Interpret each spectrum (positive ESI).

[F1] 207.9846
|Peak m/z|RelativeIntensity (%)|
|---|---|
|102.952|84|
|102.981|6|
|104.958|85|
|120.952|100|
Likely inorganic or metal-containing ion. Retention time: 0.2 min.

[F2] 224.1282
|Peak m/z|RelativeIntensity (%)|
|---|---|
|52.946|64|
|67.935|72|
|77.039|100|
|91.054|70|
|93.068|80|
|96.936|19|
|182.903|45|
The ion is C12H18NO3+. Some main peaks are unassigned, so the spectrum may be mixed. Retention time: 0.1 min.

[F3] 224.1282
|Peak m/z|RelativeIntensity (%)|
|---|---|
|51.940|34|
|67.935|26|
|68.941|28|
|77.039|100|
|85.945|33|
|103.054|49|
Tentative composition C12H18NO3+. Retention time: 0.1 min.
Fragment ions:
- 77.039 = C6H5+
- 103.054 = C8H7+

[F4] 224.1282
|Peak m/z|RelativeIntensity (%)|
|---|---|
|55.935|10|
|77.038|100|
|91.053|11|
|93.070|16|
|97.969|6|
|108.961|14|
The ion is C12H18NO3+. This scan alone may not settle the call. Retention time: 0.2 min.
Fragment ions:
- 77.038 = C6H5+
- 93.070 = C7H9+

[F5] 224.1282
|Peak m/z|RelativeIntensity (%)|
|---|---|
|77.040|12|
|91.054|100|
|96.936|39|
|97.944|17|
Tentative composition C12H18NO3+. This scan alone may not settle the call. Retention time: 0.2 min.
Fragment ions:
- 91.054 = C7H7+

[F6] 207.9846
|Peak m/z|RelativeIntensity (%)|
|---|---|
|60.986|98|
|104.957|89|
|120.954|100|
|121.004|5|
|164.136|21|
Likely inorganic or metal-containing ion. Retention time: 0.1 min.

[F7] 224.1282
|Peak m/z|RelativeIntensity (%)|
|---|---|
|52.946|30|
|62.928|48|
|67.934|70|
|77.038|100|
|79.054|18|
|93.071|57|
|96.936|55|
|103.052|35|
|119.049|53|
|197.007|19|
The ion is C12H18NO3+. Some main peaks are unassigned, so the spectrum may be mixed. Retention time: 0.1 min.

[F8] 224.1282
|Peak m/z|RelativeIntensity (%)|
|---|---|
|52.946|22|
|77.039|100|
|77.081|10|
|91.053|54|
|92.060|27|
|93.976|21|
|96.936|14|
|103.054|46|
The ion is C12H18NO3+. Retention time: 0.2 min.

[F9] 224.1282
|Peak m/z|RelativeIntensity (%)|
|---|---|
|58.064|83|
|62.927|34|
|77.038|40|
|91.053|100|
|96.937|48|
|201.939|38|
Tentative composition C12H18NO3+. Retention time: 0.2 min.
Fragment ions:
- 58.064 = C3H8N+
- 77.038 = C6H5+
- 91.053 = C7H7+

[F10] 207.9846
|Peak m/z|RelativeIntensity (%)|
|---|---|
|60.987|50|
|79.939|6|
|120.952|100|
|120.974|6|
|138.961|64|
Likely inorganic or metal-containing ion. Retention time: 0.1 min.

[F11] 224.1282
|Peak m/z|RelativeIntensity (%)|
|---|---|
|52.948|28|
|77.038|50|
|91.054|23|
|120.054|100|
The ion is C12H18NO3+. Some main peaks are unassigned, so the spectrum may be mixed. Retention time: 0.2 min.

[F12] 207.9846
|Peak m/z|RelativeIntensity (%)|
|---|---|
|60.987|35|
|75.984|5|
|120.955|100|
Likely inorganic or metal-containing ion. Retention time: 0.0 min.

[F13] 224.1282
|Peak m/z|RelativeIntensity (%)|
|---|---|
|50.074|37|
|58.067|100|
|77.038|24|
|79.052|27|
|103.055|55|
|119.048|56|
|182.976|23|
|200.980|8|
Tentative composition C12H18NO3+. Some main peaks are unassigned, so the spectrum may be mixed. Retention time: 0.2 min.

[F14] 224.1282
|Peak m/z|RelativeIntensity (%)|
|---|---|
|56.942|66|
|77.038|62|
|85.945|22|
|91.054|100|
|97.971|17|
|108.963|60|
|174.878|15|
Tentative composition C12H18NO3+. Some main peaks are unassigned, so the spectrum may be mixed. Retention time: 0.1 min.

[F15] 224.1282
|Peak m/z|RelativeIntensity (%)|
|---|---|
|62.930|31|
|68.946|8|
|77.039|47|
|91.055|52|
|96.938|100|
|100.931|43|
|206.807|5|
The ion is C12H18NO3+. This scan alone may not settle the call. Some main peaks are unassigned, so the spectrum may be mixed. Retention time: 0.1 min.

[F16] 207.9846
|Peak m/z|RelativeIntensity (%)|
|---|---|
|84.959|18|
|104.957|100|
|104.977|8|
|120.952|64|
Likely inorganic or metal-containing ion. Retention time: 0.3 min.

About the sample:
Species: Austrobuxus carunculatus
Preparation in this study: Fruit extracted with ethyl acetate; Agilent 6540 Q-TOF LC-MS/MS, DDA, positive ionisation.
Study design: Ethyl acetate extract of Austrobuxus carunculatus fruit was analysed by data-dependent LC-MS/MS in positive ionisation mode for natural product profiling. No comparison groups are defined.
Material: fruit
Extract: ethyl acetate
Method: Agilent 6540 Q-TOF, DDA, positive mode
Study: Austrobuxus carunculatus submission
Repository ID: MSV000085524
